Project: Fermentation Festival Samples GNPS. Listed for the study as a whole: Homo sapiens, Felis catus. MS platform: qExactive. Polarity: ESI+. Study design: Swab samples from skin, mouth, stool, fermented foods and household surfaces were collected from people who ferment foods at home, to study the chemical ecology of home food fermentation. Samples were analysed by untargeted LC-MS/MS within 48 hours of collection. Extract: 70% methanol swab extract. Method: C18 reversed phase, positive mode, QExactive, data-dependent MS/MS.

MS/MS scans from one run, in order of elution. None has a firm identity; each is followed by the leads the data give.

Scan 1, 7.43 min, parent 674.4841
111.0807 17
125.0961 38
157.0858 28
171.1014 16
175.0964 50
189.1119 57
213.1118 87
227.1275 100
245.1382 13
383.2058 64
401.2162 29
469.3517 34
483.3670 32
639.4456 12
Fragments with one fitting formula: 171.1014 C9H15O3+, 157.0858 C8H13O3+, 125.0961 C8H13O+, 111.0807 C7H11O+.

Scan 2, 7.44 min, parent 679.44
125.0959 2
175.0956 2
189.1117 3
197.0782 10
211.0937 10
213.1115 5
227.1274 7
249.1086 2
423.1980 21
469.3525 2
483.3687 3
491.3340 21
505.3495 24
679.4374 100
Fragments with one fitting formula: 125.0959 C8H13O+.

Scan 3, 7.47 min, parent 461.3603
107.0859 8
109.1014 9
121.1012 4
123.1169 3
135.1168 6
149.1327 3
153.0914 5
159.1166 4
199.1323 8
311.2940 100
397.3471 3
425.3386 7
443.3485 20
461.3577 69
Fragments with one fitting formula: 135.1168 C10H15+, 109.1014 C8H13+, 107.0859 C8H11+.

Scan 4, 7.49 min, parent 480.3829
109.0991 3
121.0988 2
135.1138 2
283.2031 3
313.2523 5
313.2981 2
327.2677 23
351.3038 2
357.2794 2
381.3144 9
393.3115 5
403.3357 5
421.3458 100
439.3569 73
No annotation.

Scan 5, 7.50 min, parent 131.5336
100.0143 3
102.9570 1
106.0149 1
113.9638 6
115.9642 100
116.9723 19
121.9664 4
Likely inorganic or metal-containing ion. (p = 0.80)

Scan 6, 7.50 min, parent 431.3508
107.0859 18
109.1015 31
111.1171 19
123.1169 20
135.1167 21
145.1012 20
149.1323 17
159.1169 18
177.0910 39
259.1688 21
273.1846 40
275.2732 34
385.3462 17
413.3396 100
Fragments with one fitting formula: 159.1169 C12H15+, 149.1323 C11H17+, 145.1012 C11H13+, 135.1167 C10H15+, 123.1169 C9H15+, 111.1171 C8H15+, 109.1015 C8H13+, 107.0859 C8H11+.

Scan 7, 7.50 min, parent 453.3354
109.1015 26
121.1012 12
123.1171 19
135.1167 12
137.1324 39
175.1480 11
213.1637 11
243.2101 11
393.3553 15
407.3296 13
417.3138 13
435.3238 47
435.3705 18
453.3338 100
Fragments with one fitting formula: 137.1324 C10H17+, 135.1167 C10H15+, 123.1171 C9H15+, 109.1015 C8H13+.

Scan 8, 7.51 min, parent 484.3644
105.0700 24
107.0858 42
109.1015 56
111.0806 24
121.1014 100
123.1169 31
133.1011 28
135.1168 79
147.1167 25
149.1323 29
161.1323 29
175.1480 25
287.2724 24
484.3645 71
Fragments with one fitting formula: 161.1323 C12H17+, 149.1323 C11H17+, 147.1167 C11H15+, 135.1168 C10H15+, 133.1011 C10H13+, 123.1169 C9H15+, 111.0806 C7H11O+, 109.1015 C8H13+, 107.0858 C8H11+, 105.0700 C8H9+.

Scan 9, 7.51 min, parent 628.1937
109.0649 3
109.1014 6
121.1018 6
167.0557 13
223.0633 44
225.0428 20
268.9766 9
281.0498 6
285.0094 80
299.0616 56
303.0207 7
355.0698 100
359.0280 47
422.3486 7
Likely siloxane background ion. (p = 0.95)

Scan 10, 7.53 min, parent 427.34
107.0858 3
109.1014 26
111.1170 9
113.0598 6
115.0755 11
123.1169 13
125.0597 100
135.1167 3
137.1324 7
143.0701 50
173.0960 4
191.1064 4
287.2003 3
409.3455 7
Fragments with one fitting formula: 143.0701 C7H11O3+, 137.1324 C10H17+, 125.0597 C7H9O2+, 123.1169 C9H15+, 115.0755 C6H11O2+, 113.0598 C6H9O2+, 111.1170 C8H15+, 109.1014 C8H13+.

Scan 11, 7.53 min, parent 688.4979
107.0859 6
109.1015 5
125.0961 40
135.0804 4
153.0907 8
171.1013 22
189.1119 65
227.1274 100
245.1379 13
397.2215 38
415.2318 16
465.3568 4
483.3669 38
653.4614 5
Fragments with one fitting formula: 171.1013 C9H15O3+, 125.0961 C8H13O+, 107.0859 C8H11+.

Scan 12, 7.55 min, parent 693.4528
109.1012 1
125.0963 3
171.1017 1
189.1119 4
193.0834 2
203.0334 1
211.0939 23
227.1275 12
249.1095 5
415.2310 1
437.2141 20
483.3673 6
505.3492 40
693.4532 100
Fragments with one fitting formula: 125.0963 C8H13O+.

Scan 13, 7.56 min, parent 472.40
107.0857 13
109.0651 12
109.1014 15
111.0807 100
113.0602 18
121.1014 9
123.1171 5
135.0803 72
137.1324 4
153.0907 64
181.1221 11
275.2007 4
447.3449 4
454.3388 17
Fragments with one fitting formula: 135.0803 C9H11O+, 113.0602 C6H9O2+, 111.0807 C7H11O+, 109.1014 C8H13+, 109.0651 C7H9O+, 107.0857 C8H11+.

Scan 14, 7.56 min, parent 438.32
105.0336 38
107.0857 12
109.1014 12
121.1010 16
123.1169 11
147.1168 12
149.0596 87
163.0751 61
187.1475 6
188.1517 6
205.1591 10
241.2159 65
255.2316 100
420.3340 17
Fragments with one fitting formula: 147.1168 C11H15+, 123.1169 C9H15+, 109.1014 C8H13+, 107.0857 C8H11+.

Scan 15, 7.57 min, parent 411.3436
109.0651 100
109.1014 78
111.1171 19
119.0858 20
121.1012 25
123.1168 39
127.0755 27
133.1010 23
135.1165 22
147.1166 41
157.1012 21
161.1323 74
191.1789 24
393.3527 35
Fragments with one fitting formula: 161.1323 C12H17+, 157.1012 C12H13+, 147.1166 C11H15+, 135.1165 C10H15+, 133.1010 C10H13+, 127.0755 C7H11O2+, 123.1168 C9H15+, 119.0858 C9H11+, 111.1171 C8H15+, 109.1014 C8H13+, 109.0651 C7H9O+.

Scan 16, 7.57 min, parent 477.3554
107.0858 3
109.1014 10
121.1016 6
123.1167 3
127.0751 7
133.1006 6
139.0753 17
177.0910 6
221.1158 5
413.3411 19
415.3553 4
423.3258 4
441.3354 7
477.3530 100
Fragments with one fitting formula: 133.1006 C10H13+, 127.0751 C7H11O2+, 123.1167 C9H15+, 109.1014 C8H13+, 107.0858 C8H11+.

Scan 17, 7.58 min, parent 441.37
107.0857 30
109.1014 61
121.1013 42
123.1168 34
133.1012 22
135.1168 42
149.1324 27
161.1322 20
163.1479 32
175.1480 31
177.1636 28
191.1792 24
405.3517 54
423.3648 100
Fragments with one fitting formula: 163.1479 C12H19+, 161.1322 C12H17+, 149.1324 C11H17+, 135.1168 C10H15+, 133.1012 C10H13+, 123.1168 C9H15+, 109.1014 C8H13+, 107.0857 C8H11+.

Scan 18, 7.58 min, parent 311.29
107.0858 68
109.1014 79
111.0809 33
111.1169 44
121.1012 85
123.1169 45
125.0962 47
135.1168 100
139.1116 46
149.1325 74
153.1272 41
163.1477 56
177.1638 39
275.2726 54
Fragments with one fitting formula: 111.1169 C8H15+, 111.0809 C7H11O+, 109.1014 C8H13+, 107.0858 C8H11+.

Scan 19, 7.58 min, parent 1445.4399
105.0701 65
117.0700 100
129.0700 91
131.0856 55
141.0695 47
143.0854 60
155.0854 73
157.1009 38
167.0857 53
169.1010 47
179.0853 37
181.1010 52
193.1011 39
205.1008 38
Fragments with one fitting formula: 169.1010 C13H13+, 157.1009 C12H13+, 155.0854 C12H11+, 143.0854 C11H11+, 141.0695 C11H9+, 131.0856 C10H11+, 129.0700 C10H9+, 117.0700 C9H9+, 105.0701 C8H9+.

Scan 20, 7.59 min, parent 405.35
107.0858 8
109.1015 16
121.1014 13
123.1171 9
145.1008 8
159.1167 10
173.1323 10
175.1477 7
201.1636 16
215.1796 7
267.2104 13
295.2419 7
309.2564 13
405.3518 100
Fragments with one fitting formula: 173.1323 C13H17+, 159.1167 C12H15+, 145.1008 C11H13+, 123.1171 C9H15+, 109.1015 C8H13+, 107.0858 C8H11+.

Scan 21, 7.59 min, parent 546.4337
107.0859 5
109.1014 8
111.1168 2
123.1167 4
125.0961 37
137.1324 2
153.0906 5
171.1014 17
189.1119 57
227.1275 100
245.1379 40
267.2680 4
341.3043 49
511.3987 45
Fragments with one fitting formula: 171.1014 C9H15O3+, 125.0961 C8H13O+, 109.1014 C8H13+, 107.0859 C8H11+.

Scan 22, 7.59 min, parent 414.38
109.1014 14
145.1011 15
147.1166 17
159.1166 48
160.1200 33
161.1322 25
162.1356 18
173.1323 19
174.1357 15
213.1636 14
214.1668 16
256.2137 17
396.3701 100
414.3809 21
Composition C29H49O+; not identified further. What was isolated is the M+1 isotope of that ion. (p = 0.96)

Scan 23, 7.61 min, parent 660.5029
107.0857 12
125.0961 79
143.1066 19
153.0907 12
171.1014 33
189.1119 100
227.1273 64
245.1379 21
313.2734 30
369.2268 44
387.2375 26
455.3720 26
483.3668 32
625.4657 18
Fragments with one fitting formula: 171.1014 C9H15O3+, 143.1066 C8H15O2+, 125.0961 C8H13O+, 107.0857 C8H11+.

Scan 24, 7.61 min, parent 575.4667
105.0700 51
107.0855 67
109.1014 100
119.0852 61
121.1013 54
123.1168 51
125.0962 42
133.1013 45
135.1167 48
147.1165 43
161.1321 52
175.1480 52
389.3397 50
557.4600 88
Fragments with one fitting formula: 161.1321 C12H17+, 147.1165 C11H15+, 135.1167 C10H15+, 133.1013 C10H13+, 125.0962 C8H13O+, 123.1168 C9H15+, 119.0852 C9H11+, 109.1014 C8H13+, 107.0855 C8H11+, 105.0700 C8H9+.

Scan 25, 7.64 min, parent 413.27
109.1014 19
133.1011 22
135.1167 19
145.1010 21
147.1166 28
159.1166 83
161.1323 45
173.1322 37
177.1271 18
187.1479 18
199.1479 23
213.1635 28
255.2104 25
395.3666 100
Fragments with one fitting formula: 173.1322 C13H17+, 161.1323 C12H17+, 159.1166 C12H15+, 147.1166 C11H15+, 145.1010 C11H13+, 135.1167 C10H15+, 133.1011 C10H13+, 109.1014 C8H13+.

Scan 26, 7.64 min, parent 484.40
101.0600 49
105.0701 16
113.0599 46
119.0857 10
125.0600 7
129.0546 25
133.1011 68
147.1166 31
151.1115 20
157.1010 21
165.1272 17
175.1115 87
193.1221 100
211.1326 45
Fragments with one fitting formula: 165.1272 C11H17O+, 157.1010 C12H13+, 151.1115 C10H15O+, 147.1166 C11H15+, 133.1011 C10H13+, 129.0546 C6H9O3+, 125.0600 C7H9O2+, 119.0857 C9H11+, 113.0599 C6H9O2+, 105.0701 C8H9+, 101.0600 C5H9O2+.

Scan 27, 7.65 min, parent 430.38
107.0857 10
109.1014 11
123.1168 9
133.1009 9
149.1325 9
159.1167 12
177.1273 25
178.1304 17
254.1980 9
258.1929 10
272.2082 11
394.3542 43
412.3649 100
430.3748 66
Fragments with one fitting formula: 159.1167 C12H15+, 149.1325 C11H17+, 133.1009 C10H13+, 123.1168 C9H15+, 109.1014 C8H13+, 107.0857 C8H11+.

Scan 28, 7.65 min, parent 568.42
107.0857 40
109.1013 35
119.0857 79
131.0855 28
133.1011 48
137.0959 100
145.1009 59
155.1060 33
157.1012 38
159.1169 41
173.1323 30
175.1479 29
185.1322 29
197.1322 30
Fragments with one fitting formula: 173.1323 C13H17+, 159.1169 C12H15+, 157.1012 C12H13+, 145.1009 C11H13+, 137.0959 C9H13O+, 133.1011 C10H13+, 131.0855 C10H11+, 119.0857 C9H11+, 109.1013 C8H13+, 107.0857 C8H11+.

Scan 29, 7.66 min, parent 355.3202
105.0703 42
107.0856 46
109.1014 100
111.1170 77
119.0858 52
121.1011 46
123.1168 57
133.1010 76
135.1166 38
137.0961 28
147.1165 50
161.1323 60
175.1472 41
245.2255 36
Fragments with one fitting formula: 147.1165 C11H15+, 137.0961 C9H13O+, 135.1166 C10H15+, 133.1010 C10H13+, 123.1168 C9H15+, 119.0858 C9H11+, 111.1170 C8H15+, 109.1014 C8H13+, 107.0856 C8H11+, 105.0703 C8H9+.
